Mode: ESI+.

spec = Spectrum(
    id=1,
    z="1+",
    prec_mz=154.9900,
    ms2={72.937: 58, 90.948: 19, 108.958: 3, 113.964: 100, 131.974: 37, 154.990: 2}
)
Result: Likely inorganic or metal-containing ion. (p = 0.80). Elutes at 12.5 min.

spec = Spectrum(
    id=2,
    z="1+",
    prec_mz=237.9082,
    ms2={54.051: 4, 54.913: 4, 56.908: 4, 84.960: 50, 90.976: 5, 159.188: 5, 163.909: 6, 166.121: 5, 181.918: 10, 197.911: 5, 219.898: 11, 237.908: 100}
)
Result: Likely inorganic or metal-containing ion. (p = 0.80). Elutes at 12.5 min.

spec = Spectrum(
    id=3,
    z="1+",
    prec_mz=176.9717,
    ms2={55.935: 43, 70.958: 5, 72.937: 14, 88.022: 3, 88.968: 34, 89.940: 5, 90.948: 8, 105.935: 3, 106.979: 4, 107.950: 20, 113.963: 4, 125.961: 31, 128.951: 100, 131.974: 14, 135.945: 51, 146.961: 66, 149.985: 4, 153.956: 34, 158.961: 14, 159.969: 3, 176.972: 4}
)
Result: Likely inorganic or metal-containing ion. (p = 0.80). Elutes at 12.5 min.

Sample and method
Acquired on: Q Exactive
Run type: blank
Data set: ONR Primary - Rat - fecal
Repository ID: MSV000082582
